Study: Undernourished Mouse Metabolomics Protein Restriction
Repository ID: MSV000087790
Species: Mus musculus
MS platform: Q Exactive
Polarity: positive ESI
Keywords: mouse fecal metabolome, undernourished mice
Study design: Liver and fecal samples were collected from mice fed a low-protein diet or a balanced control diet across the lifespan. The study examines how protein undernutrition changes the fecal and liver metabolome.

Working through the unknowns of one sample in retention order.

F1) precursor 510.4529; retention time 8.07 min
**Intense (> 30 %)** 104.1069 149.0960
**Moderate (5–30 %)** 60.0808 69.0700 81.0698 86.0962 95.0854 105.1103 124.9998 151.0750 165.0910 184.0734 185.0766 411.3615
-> Tentative formulas, best first: C31H60NO4+ 0.49. Small ions: 149.0960 C10H13O+, 104.1069 C5H14NO+, 95.0854 C7H11+, 86.0962 C5H12N+, 81.0698 C6H9+, 69.0700 C5H9+, 60.0808 C3H10N+.

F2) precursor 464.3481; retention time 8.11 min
**Intense (> 30 %)** 151.0752 [C9H11O2+] 165.0911 [C10H13O2+]
**Moderate (5–30 %)** 67.0543 [C5H7+] 81.0697 [C6H9+] 95.0854 [C7H11+] 149.0957 [C10H13O+] 150.0677 166.0941 191.1065 [C12H15O2+] 292.2993 [C20H38N+] 310.3092 [C20H40NO+] 428.3250 446.3464 464.3510 [precursor]
-> Tentative composition C24H51NO5P+. This ion alone may not settle the call. Estimated probability 0.55.

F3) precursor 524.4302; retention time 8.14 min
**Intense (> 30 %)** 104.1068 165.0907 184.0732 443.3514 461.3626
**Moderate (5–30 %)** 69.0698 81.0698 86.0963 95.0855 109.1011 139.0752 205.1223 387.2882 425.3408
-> Small ions: 109.1011 C8H13+, 104.1068 C5H14NO+, 95.0855 C7H11+, 86.0963 C5H12N+, 81.0698 C6H9+, 69.0698 C5H9+.

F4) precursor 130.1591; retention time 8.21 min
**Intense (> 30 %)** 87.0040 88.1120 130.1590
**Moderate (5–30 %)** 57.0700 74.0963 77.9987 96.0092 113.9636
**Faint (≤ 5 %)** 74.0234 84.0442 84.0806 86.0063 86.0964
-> Ion formula C8H20N+; adduct and structure open.

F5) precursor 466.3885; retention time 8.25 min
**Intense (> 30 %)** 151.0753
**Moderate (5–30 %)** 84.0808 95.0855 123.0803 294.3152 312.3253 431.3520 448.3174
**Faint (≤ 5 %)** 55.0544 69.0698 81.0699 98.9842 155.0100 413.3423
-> Tentative formulas, best first: C28H52NO4+ 0.79. Under C28H52NO4+: assigned ions: 431.3520 C28H47O3+, 312.3253 C20H42NO+, 294.3152 C20H40N+, 151.0753 C9H11O2+, 123.0803 C8H11O+, 95.0855 C7H11+, 84.0808 C5H10N+.

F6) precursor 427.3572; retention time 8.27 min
**Intense (> 30 %)** 165.0909
**Moderate (5–30 %)** 69.0698 81.0697 95.0854 109.1014 120.0807 137.0963 149.0960 205.1222
**Faint (≤ 5 %)** 67.0543 121.0840 123.1163 166.0863 427.3563
-> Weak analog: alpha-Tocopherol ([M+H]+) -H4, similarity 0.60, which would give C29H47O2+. Tentative formulas, best first: C29H47O2+ 0.72. Under C29H47O2+: assigned ions: 205.1222 C13H17O2+, 165.0909 C10H13O2+, 149.0960 C10H13O+, 137.0963 C9H13O+, 109.1014 C8H13+, 95.0854 C7H11+, 81.0697 C6H9+, 69.0698 C5H9+, 67.0543 C5H7+.

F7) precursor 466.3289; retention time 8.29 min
**Intense (> 30 %)** 151.0751 [C9H11O2+]
**Moderate (5–30 %)** 95.0853 [C7H11+] 123.0801 [C8H11O+] 294.3150 [C20H40N+] 312.3255 [C20H42NO+] 431.3528 448.3161 [C23H47NO5P+ (H2O lost)] 466.3289 [precursor]
**Faint (≤ 5 %)** 55.0544 67.0544 69.0699 81.0700 84.0806 [C5H10N+] 413.3444
-> A weak lead: LPE O-18:1, C23H48NO6P, [M+H]+. Estimated probability 0.69.

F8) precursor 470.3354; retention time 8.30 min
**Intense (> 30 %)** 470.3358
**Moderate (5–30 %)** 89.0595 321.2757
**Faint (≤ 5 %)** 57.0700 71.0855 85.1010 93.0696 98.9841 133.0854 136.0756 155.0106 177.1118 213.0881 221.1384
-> Small ions: 136.0756 C8H10NO+, 93.0696 C7H9+, 89.0595 C4H9O2+, 85.1010 C6H13+, 71.0855 C5H11+, 57.0700 C4H9+.

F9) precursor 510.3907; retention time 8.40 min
**Intense (> 30 %)** 104.1069 [C5H14NO+] 510.3900 [precursor]
**Moderate (5–30 %)** 60.0809 [C3H10N+] 86.0963 [C5H12N+] 124.9998 [C2H6O4P+] 184.0732 [C5H15NO4P+]
**Faint (≤ 5 %)** 57.0701 71.0729 71.0854 95.0854 98.9840
-> C26H57NO6P+; most likely C26H56NO6P as [M+H]+. No structure assigned. Class: Glycerophospholipids. Estimated probability 0.91.

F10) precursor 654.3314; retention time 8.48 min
**Intense (> 30 %)** 57.0701 [C4H9+] 83.0491 [C5H7O+] 337.0229 [C11H15O8P2+] 581.2422 [C29H43O8P2+ (C4H11N lost)] 637.3040 [C33H51O8P2+ (NH3 lost)]
**Moderate (5–30 %)** 91.0542 [C7H7+] 141.0696 [C11H9+] 147.1166 [C11H15+] 151.0150 [C4H8O4P+] 175.0155 [C6H8O4P+] 239.0457 [C11H12O4P+] 393.0840 [C15H23O8P2+] 469.1163 [C21H27O8P2+] 525.1783 [C25H35O8P2+]
-> [M+NH4]+ of C33H50O8P2; best candidate, uncertain: CC(C)(C)c1ccc(OP2(=O)OCC3(CO2)COP(=O)(Oc2ccc(C(C)(C)C)cc2C(C)(C)C)OC3)c(C(C)(C)C)c1. Estimated probability 0.51.
Candidates for C33H50O8P2 [M+NH4]+, with the chance of each: CC(C)(C)c1ccc(OP2(=O)OCC3(CO2)COP(=O)(Oc2ccc(C(C)(C)C)cc2C(C)(C)C)OC3)c(C(C)(C)C)c1, p=0.51 | not listed, p=0.49

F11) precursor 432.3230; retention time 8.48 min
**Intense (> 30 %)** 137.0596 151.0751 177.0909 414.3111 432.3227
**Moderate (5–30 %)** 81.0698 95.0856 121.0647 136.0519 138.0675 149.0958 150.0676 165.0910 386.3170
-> Tentative formulas, best first: C25H42N3O3+ 0.75. If right, neutral C25H41N3O3, [M+H]+. Under C25H42N3O3+: fragment formulas: 414.3111 C25H40N3O2+, 386.3170 C24H40N3O+, 177.0909 C11H13O2+, 165.0910 C10H13O2+, 151.0751 C9H11O2+, 149.0958 C10H13O+, 137.0596 C8H9O2+, 121.0647 C8H9O+, 95.0856 C7H11+, 81.0698 C6H9+. Neutral losses: H2O to 414.3111, CH2O2 to 386.3170.

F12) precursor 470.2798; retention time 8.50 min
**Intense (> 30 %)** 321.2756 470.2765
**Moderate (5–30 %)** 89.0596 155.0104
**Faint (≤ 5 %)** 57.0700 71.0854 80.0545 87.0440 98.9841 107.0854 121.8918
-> Small ions: 107.0854 C8H11+, 89.0596 C4H9O2+, 87.0440 C4H7O2+, 71.0854 C5H11+, 57.0700 C4H9+.

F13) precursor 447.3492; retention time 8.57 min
**Intense (> 30 %)** 136.0756 151.0752 [C9H11O2+] 191.1064 [C12H15O2+]
**Moderate (5–30 %)** 81.0698 [C6H9+] 95.0853 [C7H11+] 137.0790 149.0959 [C10H13O+] 165.0545 [C9H9O3+] 165.0907 [C10H13O2+] 167.0702 [C9H11O3+] 177.0907 [C11H13O2+] 182.0810 183.0844 205.1221 [C13H17O2+]
-> C28H47O4+; most likely C28H46O4 as [M+H]+. No structure assigned. Class: Prenol lipids. This scan alone may not settle the call. Estimated probability 0.74.
Candidates for C28H46O4 [M+H]+, with the chance of each: 13'-Carboxy-gamma-tocopherol, Cc1c(O)cc2c(c1C)OC(C)(CCCC(C)CCCC(C)CCCC(C)C(=O)O)CC2, p=0.46 | CC1=C(C)C(=O)C(CCC(C)CCCC(C)CCCC(C)CCCC(C)C(=O)O)=CC1=O, p=0.06 | COc1cc(C)c2c(c1)CCC(C)(CCCC(C)CCCC(C)CCCC(C)C(=O)O)O2, p=0.03 | not listed, p=0.45

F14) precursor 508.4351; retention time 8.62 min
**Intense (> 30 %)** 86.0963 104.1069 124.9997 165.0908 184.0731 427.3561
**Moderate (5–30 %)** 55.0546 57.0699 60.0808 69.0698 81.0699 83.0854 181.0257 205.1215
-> Tentative formulas, best first: C31H58NO4+ 0.67. Under C31H58NO4+: assigned ions: 427.3561 C29H47O2+, 205.1215 C13H17O2+, 165.0908 C10H13O2+, 83.0854 C6H11+, 81.0699 C6H9+, 69.0698 C5H9+, 57.0699 C4H9+, 55.0546 C4H7+.

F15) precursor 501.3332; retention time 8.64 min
**Intense (> 30 %)** 501.3354 [precursor]
**Moderate (5–30 %)** 98.9839 [C2H4KO2+] 155.0105 [C5H8KO3+] 329.2674 [C19H37O4+]
**Faint (≤ 5 %)** 57.0337 [C3H5O+] 80.0257 [C5H4O+•] 81.0697 [C6H9+] 95.9057 114.8905 173.0421
-> C29H50KO4+; most likely C29H50O4 as [M+K]+. No structure assigned. Class: Prenol lipids. This ion alone may not settle the call. Estimated probability 0.86.
